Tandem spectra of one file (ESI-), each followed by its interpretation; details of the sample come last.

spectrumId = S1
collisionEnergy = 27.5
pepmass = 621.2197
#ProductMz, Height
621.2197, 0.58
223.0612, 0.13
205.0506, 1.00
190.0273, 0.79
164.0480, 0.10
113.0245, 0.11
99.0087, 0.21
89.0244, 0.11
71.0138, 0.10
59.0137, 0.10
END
Ion C30H37O14-, likely [M-H]- of C30H38O14; structure open. (p = 0.81).
Candidates for C30H38O14 [M-H]-, with the chance of each: COc1cc(C=CC(=O)OCC2(O)COC(OCC3OC(OCCc4ccccc4)C(O)C(O)C3O)C2O)cc(OC)c1O (in silico) (15%) | none of these (85%)
Peaks: m/z 59.0137 C2H3O2- | m/z 71.0138 C3H3O2- | m/z 89.0244 C3H5O3- | m/z 99.0087 C4H3O3- | m/z 113.0245 C5H5O3- | m/z 164.0480 C9H8O3-• | m/z 190.0273 C10H6O4-• | m/z 205.0506 C11H9O4- | m/z 223.0612 C11H11O5- | m/z 621.2197 precursor

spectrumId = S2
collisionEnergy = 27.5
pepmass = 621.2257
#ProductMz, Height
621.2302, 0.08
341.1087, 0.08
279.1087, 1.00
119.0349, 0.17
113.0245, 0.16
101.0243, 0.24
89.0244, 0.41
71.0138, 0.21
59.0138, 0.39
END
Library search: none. No formula scored well. By mass alone: 113.0245 C5H5O3-, 101.0243 C4H5O3-, 89.0244 C3H5O3-, 71.0138 C3H3O2-, 59.0138 C2H3O2-.

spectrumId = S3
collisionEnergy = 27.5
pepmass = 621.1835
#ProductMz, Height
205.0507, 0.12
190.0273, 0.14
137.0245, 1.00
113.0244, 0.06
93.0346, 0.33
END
Ion C29H33O15-, likely [M-H]- of C29H34O15; structure open. (p = 0.73).
Peaks: m/z 93.0346 C6H5O- | m/z 113.0244 C5H5O3- | m/z 137.0245 C7H5O3- | m/z 190.0273 C10H6O4-• | m/z 205.0507 C11H9O4-

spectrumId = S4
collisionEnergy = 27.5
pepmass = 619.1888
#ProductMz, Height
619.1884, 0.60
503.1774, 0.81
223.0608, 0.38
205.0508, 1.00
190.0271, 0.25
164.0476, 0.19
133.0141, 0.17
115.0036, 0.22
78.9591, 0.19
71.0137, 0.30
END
Ion C26H35O17-, likely [M-H]- of C26H36O17; structure open. (p = 0.79).
Peaks: m/z 71.0137 C3H3O2- | m/z 115.0036 C4H3O4- | m/z 133.0141 C4H5O5- | m/z 164.0476 C9H8O3-• | m/z 190.0271 C10H6O4-• | m/z 205.0508 C11H9O4- | m/z 223.0608 C11H11O5- | m/z 503.1774 C22H31O13- | m/z 619.1884 precursor

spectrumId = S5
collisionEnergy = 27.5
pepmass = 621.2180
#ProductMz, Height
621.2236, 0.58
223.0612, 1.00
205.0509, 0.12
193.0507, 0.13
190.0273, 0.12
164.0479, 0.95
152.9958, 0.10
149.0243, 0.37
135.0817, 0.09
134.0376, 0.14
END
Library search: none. Tentative formulas, best first: C34H39O7P2- 0.53. Top candidate: [M-H]- of C34H40O7P2. Under C34H39O7P2-: main product ions: 205.0509 C11H9O4-, 193.0507 C10H9O4-, 149.0243 C8H5O3-, 135.0817 C9H11O-.

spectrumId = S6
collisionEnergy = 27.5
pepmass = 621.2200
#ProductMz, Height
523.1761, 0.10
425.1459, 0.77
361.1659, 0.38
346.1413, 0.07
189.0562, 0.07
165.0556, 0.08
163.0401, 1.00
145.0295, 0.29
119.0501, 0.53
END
Ion C30H37O14-, likely [M-H]- of C30H38O14; structure open. (p = 0.77).
Peaks: m/z 119.0501 C8H7O- | m/z 145.0295 C9H5O2- | m/z 163.0401 C9H7O3- | m/z 165.0556 C9H9O3- | m/z 189.0562 C11H9O3- | m/z 361.1659 C20H25O6- | m/z 425.1459 C20H25O10-

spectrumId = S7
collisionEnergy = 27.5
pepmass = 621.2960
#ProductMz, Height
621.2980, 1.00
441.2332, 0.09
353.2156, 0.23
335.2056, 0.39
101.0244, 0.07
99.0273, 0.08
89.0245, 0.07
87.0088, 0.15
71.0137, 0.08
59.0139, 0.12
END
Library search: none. Tentative formulas, best first: C29H49O12S- 0.28. Mass differences fit C6H12O6 to 441.2332. By mass alone: 101.0244 C4H5O3-, 89.0245 C3H5O3-, 87.0088 C3H3O3-, 71.0137 C3H3O2-, 59.0139 C2H3O2-.

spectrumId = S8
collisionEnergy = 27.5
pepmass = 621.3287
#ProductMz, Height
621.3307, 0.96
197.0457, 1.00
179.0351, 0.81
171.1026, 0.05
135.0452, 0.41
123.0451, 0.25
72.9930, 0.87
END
Ion C33H49O11-, likely [M-H]- of C33H50O11; structure open. (p = 0.78).
Peaks: m/z 72.9930 C2HO3- | m/z 123.0451 C7H7O2- | m/z 135.0452 C8H7O2- | m/z 171.1026 C9H15O3- | m/z 179.0351 C9H7O4- | m/z 197.0457 C9H9O5- | m/z 621.3307 precursor

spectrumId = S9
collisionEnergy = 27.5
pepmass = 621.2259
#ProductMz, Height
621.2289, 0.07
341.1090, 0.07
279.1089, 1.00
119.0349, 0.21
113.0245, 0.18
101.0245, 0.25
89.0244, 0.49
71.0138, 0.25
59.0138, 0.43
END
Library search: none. No formula scored well. By mass alone: 113.0245 C5H5O3-, 101.0245 C4H5O3-, 89.0244 C3H5O3-, 71.0138 C3H3O2-, 59.0138 C2H3O2-.

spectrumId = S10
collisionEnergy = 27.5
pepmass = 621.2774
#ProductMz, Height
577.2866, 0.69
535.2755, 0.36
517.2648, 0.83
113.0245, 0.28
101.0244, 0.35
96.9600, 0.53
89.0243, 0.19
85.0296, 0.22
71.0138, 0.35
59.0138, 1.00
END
Ion C28H45O15-, likely [M-H]- of C28H46O15; structure open. (p = 0.74).
Peaks: m/z 59.0138 C2H3O2- | m/z 71.0138 C3H3O2- | m/z 85.0296 C4H5O2- | m/z 89.0243 C3H5O3- | m/z 101.0244 C4H5O3- | m/z 113.0245 C5H5O3- | m/z 517.2648 C25H41O11- | m/z 535.2755 C25H43O12- loss of C3H2O3 | m/z 577.2866 C27H45O13- loss of CO2

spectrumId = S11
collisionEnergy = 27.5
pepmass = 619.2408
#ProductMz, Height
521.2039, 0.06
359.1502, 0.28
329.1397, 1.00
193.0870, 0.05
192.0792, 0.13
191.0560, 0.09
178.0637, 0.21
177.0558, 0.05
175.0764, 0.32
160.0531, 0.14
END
Tentative composition C31H39O13-. (p = 0.60).
Peaks: m/z 160.0531 C10H8O2-• | m/z 175.0764 C11H11O2- | m/z 177.0558 C10H9O3- | m/z 178.0637 C10H10O3-• | m/z 191.0560 C7H11O6- | m/z 192.0792 C11H12O3-• | m/z 193.0870 C11H13O3- | m/z 329.1397 C19H21O5- | m/z 359.1502 C20H23O6- | m/z 521.2039 C26H33O11- loss of C5H6O2

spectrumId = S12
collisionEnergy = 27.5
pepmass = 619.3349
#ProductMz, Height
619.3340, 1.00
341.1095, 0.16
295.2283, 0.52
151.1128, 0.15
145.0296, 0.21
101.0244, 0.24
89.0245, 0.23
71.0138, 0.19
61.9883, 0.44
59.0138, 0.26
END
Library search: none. Tentative formulas, best first: C31H47N4O9- 0.14. Mass differences fit C12H20O10 to 295.2283. By mass alone: 151.1128 C10H15O-, 101.0244 C4H5O3-, 89.0245 C3H5O3-, 71.0138 C3H3O2-, 59.0138 C2H3O2-.

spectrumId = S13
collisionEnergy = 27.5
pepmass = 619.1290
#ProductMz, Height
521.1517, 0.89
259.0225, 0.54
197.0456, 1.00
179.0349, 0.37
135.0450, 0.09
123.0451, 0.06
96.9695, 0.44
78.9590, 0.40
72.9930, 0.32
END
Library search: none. Tentative formulas, best first: C21H32O19P- 0.55; C32H29O9P2- 0.23. Top candidate: [M-H]- of C21H33O19P. Under C21H32O19P-: peaks explained: 521.1517 C21H29O15-, 259.0225 C6H12O9P-, 197.0456 C9H9O5-, 179.0349 C9H7O4-, 135.0450 C8H7O2-, 123.0451 C7H7O2-, 96.9695 H2O4P-, 78.9590 O3P-, 72.9930 C2HO3-. Mass differences fit H3PO4 to 521.1517.

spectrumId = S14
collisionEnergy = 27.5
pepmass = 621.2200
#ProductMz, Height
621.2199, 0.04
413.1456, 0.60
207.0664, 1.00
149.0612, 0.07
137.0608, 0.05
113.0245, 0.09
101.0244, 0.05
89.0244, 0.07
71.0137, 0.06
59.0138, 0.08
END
Tentative composition C30H37O14-. (p = 0.85).
Peaks: m/z 59.0138 C2H3O2- | m/z 71.0137 C3H3O2- | m/z 89.0244 C3H5O3- | m/z 101.0244 C4H5O3- | m/z 113.0245 C5H5O3- | m/z 137.0608 C8H9O2- | m/z 149.0612 C9H9O2- | m/z 207.0664 C11H11O4- | m/z 413.1456 C19H25O10- | m/z 621.2199 precursor

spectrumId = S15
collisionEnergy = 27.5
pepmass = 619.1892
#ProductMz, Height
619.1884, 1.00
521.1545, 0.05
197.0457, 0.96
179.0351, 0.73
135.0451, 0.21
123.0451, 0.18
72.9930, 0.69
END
Tentative composition C26H35O17-. (p = 0.58).
Peaks: m/z 72.9930 C2HO3- | m/z 123.0451 C7H7O2- | m/z 135.0451 C8H7O2- | m/z 179.0351 C9H7O4- | m/z 197.0457 C9H9O5- | m/z 619.1884 precursor

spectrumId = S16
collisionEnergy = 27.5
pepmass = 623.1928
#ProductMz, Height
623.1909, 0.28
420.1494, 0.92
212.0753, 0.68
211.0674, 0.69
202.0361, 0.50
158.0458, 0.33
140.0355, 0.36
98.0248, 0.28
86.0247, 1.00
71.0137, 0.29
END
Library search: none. No formula scored well. By mass alone: 140.0355 C6H6NO3-, 98.0248 C4H4NO2-, 86.0247 C3H4NO2-, 71.0137 C3H3O2-.

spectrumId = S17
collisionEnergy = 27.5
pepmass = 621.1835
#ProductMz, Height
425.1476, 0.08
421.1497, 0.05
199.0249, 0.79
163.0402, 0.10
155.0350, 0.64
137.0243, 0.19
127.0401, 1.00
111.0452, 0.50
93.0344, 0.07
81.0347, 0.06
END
Tentative composition C29H33O15-. (p = 0.83).
Peaks: m/z 81.0347 C5H5O- | m/z 93.0344 C6H5O- | m/z 111.0452 C6H7O2- | m/z 127.0401 C6H7O3- | m/z 137.0243 C7H5O3- | m/z 155.0350 C7H7O4- | m/z 163.0402 C9H7O3- | m/z 199.0249 C8H7O6- | m/z 421.1497 C21H25O9-

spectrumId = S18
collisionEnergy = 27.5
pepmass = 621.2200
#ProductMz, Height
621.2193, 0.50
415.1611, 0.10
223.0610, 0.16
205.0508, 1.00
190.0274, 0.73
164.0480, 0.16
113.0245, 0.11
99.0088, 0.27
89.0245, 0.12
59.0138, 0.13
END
Ion C30H37O14-, likely [M-H]- of C30H38O14; structure open. (p = 0.80).
Candidates for C30H38O14 [M-H]-, with the chance of each: COc1cc(C=CC(=O)OCC2(O)COC(OCC3OC(OCCc4ccccc4)C(O)C(O)C3O)C2O)cc(OC)c1O (in silico) (15%) | none of these (85%)
Peaks: m/z 59.0138 C2H3O2- | m/z 89.0245 C3H5O3- | m/z 99.0088 C4H3O3- | m/z 113.0245 C5H5O3- | m/z 164.0480 C9H8O3-• | m/z 190.0274 C10H6O4-• | m/z 205.0508 C11H9O4- | m/z 223.0610 C11H11O5- | m/z 415.1611 C19H27O10- | m/z 621.2193 precursor

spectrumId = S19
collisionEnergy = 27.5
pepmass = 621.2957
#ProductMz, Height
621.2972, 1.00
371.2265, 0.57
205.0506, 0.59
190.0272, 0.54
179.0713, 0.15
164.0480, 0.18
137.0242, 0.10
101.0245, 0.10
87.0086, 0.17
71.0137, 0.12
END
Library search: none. Tentative formulas, best first: C29H49O12S- 0.59. Under C29H49O12S-: assigned ions: 371.2265 C20H35O4S-, 205.0506 C11H9O4-, 179.0713 C10H11O3-, 137.0242 C7H5O3-, 101.0245 C4H5O3-, 87.0086 C3H3O3-, 71.0137 C3H3O2-.

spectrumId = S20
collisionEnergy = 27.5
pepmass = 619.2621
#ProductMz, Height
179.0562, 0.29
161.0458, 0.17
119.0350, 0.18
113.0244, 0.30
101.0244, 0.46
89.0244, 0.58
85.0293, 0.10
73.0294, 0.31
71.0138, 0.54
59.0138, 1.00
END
Ion C28H43O15-, likely [M-H]- of C28H44O15; structure open. (p = 0.74).
Peaks: m/z 59.0138 C2H3O2- | m/z 71.0138 C3H3O2- | m/z 73.0294 C3H5O2- | m/z 85.0293 C4H5O2- | m/z 89.0244 C3H5O3- | m/z 101.0244 C4H5O3- | m/z 113.0244 C5H5O3- | m/z 119.0350 C4H7O4- | m/z 161.0458 C6H9O5- | m/z 179.0562 C6H11O6-

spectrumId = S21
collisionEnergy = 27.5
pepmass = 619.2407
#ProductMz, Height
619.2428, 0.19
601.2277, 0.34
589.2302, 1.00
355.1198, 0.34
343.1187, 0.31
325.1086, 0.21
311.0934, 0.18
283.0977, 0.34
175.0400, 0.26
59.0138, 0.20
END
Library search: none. Tentative formulas, best first: C31H39O13- 0.72. Top candidate: [M-H]- of C31H40O13. Under C31H39O13-: fragment formulas: 601.2277 C31H37O12-, 589.2302 C30H37O12-, 355.1198 C20H19O6-, 343.1187 C19H19O6-, 325.1086 C19H17O5-, 311.0934 C18H15O5-, 283.0977 C17H15O4-, 175.0400 C10H7O3-, 59.0138 C2H3O2-. Mass differences fit CH2O to 589.2302.

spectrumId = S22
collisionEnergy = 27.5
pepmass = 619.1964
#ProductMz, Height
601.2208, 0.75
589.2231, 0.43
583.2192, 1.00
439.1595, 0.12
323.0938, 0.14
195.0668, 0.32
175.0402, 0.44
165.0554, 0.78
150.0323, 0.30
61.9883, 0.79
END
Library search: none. No formula scored well. Mass differences fit HCl to 583.2192.

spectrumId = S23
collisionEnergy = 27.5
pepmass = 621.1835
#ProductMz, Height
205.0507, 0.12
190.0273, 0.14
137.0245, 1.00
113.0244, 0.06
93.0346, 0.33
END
Ion C29H33O15-, likely [M-H]- of C29H34O15; structure open. (p = 0.73).
Peaks: m/z 93.0346 C6H5O- | m/z 113.0244 C5H5O3- | m/z 137.0245 C7H5O3- | m/z 190.0273 C10H6O4-• | m/z 205.0507 C11H9O4-

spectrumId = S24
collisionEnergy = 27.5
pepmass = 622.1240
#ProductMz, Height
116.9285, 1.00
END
Reads as inorganic or metal-containing ion. (p = 0.80).

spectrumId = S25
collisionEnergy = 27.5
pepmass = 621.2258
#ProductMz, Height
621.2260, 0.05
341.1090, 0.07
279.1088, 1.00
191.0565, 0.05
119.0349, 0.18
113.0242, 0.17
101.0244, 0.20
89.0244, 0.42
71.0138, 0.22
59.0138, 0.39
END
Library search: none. No formula scored well. By mass alone: 113.0242 C5H5O3-, 101.0244 C4H5O3-, 89.0244 C3H5O3-, 71.0138 C3H3O2-, 59.0138 C2H3O2-.

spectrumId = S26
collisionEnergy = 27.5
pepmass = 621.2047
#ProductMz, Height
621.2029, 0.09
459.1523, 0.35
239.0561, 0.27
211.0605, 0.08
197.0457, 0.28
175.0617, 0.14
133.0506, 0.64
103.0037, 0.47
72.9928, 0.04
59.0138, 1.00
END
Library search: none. Tentative formulas, best first: C26H37O17- 0.88. Under C26H37O17-: fragment formulas: 459.1523 C20H27O12-, 239.0561 C11H11O6-, 211.0605 C10H11O5-, 197.0457 C9H9O5-, 175.0617 C7H11O5-, 133.0506 C5H9O4-, 103.0037 C3H3O4-, 72.9928 C2HO3-, 59.0138 C2H3O2-. Mass differences fit C6H10O5 to 459.1523.

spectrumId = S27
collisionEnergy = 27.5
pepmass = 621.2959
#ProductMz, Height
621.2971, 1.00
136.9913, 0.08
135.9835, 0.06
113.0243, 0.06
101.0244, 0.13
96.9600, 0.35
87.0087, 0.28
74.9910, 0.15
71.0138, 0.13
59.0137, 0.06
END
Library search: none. Tentative formulas, best first: C29H49O12S- 0.27. By mass alone: 113.0243 C5H5O3-, 101.0244 C4H5O3-, 87.0087 C3H3O3-, 71.0138 C3H3O2-, 59.0137 C2H3O2-.

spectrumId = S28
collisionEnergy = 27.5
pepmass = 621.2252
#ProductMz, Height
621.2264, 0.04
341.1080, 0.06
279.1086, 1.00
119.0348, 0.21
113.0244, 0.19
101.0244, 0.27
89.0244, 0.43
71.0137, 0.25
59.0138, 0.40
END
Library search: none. No formula scored well. By mass alone: 113.0244 C5H5O3-, 101.0244 C4H5O3-, 89.0244 C3H5O3-, 71.0137 C3H3O2-, 59.0138 C2H3O2-.

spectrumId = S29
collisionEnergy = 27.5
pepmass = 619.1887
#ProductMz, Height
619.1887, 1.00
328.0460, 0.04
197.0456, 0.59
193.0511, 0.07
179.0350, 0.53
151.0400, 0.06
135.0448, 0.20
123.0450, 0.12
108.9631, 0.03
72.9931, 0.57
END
Tentative composition C26H35O17-. (p = 0.58).
Peaks: m/z 72.9931 C2HO3- | m/z 123.0450 C7H7O2- | m/z 135.0448 C8H7O2- | m/z 151.0400 C8H7O3- | m/z 179.0350 C9H7O4- | m/z 193.0511 C10H9O4- | m/z 197.0456 C9H9O5- | m/z 619.1887 precursor

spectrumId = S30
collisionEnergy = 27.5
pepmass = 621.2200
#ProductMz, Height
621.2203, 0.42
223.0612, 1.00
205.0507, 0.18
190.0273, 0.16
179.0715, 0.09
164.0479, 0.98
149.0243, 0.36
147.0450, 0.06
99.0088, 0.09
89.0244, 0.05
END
Tentative composition C30H37O14-. (p = 0.51).
Peaks: m/z 89.0244 C3H5O3- | m/z 99.0088 C4H3O3- | m/z 147.0450 C9H7O2- | m/z 149.0243 C8H5O3- | m/z 164.0479 C9H8O3-• | m/z 179.0715 C10H11O3- | m/z 190.0273 C10H6O4-• | m/z 205.0507 C11H9O4- | m/z 223.0612 C11H11O5- | m/z 621.2203 precursor

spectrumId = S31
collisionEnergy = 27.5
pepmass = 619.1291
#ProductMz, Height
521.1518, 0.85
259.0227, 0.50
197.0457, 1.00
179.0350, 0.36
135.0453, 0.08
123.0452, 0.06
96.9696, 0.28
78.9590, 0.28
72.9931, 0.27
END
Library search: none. No formula scored well. Mass differences fit H3PO4 to 521.1518. By mass alone: 123.0452 C7H7O2-, 72.9931 C2HO3-.

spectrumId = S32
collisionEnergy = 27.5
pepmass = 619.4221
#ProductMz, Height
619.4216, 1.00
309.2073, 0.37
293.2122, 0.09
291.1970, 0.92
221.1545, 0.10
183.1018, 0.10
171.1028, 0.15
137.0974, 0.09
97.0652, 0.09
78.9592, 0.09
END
Tentative composition C36H59O8-. (p = 0.73).
Peaks: m/z 97.0652 C6H9O- | m/z 137.0974 C9H13O- | m/z 171.1028 C9H15O3- | m/z 221.1545 C14H21O2- | m/z 291.1970 C18H27O3- | m/z 293.2122 C18H29O3- | m/z 309.2073 C18H29O4- | m/z 619.4216 precursor

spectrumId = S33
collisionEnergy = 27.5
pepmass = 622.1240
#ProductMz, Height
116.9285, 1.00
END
Reads as inorganic or metal-containing ion. (p = 0.80).

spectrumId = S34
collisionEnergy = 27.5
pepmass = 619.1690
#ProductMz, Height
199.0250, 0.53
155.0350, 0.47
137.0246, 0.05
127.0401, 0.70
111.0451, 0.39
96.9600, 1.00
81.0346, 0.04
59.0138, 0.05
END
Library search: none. No formula scored well. By mass alone: 127.0401 C6H7O3-, 111.0451 C6H7O2-, 59.0138 C2H3O2-.

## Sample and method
Source given for the study: Coptis chinensis
MS platform: Q Exactive
Dataset: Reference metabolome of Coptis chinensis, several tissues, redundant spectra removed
